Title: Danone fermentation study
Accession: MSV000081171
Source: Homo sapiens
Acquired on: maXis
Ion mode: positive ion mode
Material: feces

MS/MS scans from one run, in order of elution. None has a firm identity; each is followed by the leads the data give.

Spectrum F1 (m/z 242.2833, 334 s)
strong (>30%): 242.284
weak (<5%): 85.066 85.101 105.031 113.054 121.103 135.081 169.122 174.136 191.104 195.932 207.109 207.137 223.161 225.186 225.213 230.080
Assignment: Ion formula probably C16H36N+. A better scan would help confirm this.

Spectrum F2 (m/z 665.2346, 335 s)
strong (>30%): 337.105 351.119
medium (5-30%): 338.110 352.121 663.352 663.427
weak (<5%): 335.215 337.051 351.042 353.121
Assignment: Ranked ion formulas (unconfirmed): C34H37N2O12+ 0.10. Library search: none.

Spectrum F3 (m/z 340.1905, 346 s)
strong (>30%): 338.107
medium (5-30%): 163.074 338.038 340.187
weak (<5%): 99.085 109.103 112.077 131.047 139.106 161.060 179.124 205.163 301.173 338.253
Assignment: Ion formula probably C21H26NO3+. A better scan would help confirm this. Much of the strong signal is not assigned to this ion.

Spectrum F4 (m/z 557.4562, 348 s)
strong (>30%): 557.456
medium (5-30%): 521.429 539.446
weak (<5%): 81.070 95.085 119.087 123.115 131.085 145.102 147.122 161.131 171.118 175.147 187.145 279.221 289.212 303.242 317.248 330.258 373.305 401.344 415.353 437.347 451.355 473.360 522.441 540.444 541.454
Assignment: Ion formula probably C36H61O4+.

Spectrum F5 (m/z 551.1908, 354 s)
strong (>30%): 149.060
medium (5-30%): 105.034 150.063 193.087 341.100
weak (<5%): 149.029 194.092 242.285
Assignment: Ion C30H31O10+, likely [M+H]+ of C30H30O10; structure open. A better scan would help confirm this. (p = 0.79).
Assigned peaks: 105.034: C7H5O+ | 149.060: C9H9O2+ | 341.100: C19H17O6+
Candidates for C30H30O10 [M+H]+, with the chance of each: 0.14 O=C(OCCOCCOC(=O)c1ccccc1C(=O)OCCOCCOC(=O)c1ccccc1)c1ccccc1 (in silico) | 0.86 none of these

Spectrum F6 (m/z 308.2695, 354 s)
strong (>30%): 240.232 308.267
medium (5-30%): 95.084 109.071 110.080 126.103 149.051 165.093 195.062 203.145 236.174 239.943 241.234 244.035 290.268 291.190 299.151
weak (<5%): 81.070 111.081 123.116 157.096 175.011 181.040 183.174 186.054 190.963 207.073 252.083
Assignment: Ion C18H34N3O+, likely [M+H]+ of C18H33N3O; structure open. (p = 0.81).
Assigned peaks: 81.070: C6H9+ | 95.084: C7H11+ | 111.081: C7H11O+ | 126.103: C6H12N3+ | 183.174: C12H23O+ | 236.174: C13H22N3O+ (loss of C5H12) | 240.232: C15H30NO+ (loss of C3H4N2) | 308.267: precursor
Candidates for C18H33N3O [M+H]+, with the chance of each: 0.43 N-(3-imidazol-1-ylpropyl)dodecanamide, CCCCCCCCCCCC(=O)NCCCn1ccnc1 | 0.57 none of these

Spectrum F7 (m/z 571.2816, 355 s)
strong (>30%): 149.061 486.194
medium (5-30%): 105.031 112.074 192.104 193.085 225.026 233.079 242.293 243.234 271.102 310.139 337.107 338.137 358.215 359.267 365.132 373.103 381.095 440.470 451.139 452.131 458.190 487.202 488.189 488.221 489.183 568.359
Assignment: Ion formula C34H39N2O6+; adduct and structure open. A better scan would help confirm this.

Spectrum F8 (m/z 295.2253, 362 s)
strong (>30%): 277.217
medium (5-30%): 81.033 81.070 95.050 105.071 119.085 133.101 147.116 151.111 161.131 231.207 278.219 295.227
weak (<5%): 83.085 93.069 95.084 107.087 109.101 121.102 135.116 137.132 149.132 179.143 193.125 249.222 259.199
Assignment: Ion formula C18H31O3+; adduct and structure open. A better scan would help confirm this.

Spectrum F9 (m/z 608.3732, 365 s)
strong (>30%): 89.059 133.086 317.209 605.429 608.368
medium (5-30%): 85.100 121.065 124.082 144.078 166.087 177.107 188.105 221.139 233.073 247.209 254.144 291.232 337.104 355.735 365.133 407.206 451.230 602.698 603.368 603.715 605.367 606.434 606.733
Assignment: By mass alone: 133.086 C6H13O3+, 121.065 C8H9O+, 89.059 C4H9O2+, 85.100 C6H13+. No formula scored well. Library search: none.

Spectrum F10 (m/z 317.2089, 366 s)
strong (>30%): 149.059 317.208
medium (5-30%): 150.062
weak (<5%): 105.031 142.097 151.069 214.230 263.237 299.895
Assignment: Ion formula probably C18H30NaO3+. A better scan would help confirm this. (p = 0.84).
Assigned peaks: 105.031: C5H6NaO+ | 149.059: C9H9O2+ | 317.208: precursor

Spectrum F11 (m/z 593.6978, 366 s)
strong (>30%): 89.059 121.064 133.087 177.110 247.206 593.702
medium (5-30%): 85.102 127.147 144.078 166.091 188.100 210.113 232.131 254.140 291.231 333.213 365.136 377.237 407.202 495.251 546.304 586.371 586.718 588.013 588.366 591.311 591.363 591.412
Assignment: By mass alone: 127.147 C9H19+, 89.059 C4H9O2+. No formula scored well. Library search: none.

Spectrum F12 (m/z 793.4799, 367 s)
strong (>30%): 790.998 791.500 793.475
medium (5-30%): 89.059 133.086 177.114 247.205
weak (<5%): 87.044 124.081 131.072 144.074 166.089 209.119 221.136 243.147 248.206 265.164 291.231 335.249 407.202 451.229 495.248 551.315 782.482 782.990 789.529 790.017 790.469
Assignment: By mass alone: 133.086 C6H13O3+, 89.059 C4H9O2+, 87.044 C4H7O2+. No formula scored well. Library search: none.

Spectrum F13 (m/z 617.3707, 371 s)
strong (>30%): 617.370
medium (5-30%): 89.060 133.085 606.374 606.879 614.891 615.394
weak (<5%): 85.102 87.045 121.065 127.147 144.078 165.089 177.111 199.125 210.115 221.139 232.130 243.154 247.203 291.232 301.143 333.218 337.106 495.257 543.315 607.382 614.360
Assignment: By mass alone: 121.065 C8H9O+, 89.060 C4H9O2+, 85.102 C6H13+. No formula scored well. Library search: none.

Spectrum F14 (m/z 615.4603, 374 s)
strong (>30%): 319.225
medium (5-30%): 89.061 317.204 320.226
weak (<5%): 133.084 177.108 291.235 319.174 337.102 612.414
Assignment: Ion formula probably C36H64NaO6+. A better scan would help confirm this. (p = 0.84)

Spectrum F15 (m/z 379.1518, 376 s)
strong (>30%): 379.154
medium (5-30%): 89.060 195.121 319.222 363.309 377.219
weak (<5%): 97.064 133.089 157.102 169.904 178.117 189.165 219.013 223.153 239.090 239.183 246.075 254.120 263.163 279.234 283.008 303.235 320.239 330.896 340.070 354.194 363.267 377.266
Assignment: By mass alone: 89.060 C4H9O2+. No formula scored well. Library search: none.

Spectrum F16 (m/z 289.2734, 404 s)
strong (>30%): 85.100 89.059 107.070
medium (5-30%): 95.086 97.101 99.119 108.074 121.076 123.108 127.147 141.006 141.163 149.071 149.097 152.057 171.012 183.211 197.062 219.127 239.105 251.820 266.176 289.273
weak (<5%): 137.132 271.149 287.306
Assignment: Ion C17H37O3+, likely [M+H]+ of C17H36O3; structure open. A better scan would help confirm this. (p = 0.93).
Assigned peaks: 85.100: C6H13+ | 95.086: C7H11+ | 97.101: C7H13+ | 107.070: C4H11O3+ | 127.147: C9H19+ | 137.132: C10H17+ | 141.163: C10H21+ | 183.211: C13H27+ | 289.273: precursor

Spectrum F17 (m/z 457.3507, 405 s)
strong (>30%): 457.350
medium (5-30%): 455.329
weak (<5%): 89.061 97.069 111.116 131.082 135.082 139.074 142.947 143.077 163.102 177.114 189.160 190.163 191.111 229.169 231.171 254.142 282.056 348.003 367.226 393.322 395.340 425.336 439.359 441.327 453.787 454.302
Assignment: By mass alone: 111.116 C8H15+. No formula scored well. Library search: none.

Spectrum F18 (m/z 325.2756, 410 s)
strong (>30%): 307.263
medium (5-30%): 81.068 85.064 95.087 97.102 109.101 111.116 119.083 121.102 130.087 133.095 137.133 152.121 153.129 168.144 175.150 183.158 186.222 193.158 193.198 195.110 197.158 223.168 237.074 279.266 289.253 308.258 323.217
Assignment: Ion formula C20H37O3+; adduct and structure open. A better scan would help confirm this. (p = 0.93).
Assigned peaks: 85.064: C5H9O+ | 109.101: C8H13+ | 111.116: C8H15+ | 121.102: C9H13+ | 193.158: C13H21O+ | 223.168: C14H23O2+ | 279.266: C19H35O+ (loss of CH2O2) | 289.253: C20H33O+ (loss of 2 H2O) | 307.263: C20H35O2+ (loss of H2O)
Candidates for C20H36O3 [M+H]+, with the chance of each: 0.09 CC(CCC1C(C)(O)CCC2C(C)(C)CCCC21C)CC(=O)O | 0.91 none of these

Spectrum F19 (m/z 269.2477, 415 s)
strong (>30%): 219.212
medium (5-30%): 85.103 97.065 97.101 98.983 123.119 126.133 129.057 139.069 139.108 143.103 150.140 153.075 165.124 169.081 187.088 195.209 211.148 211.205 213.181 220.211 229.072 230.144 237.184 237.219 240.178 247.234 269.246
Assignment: Ion formula probably C17H33O2+.
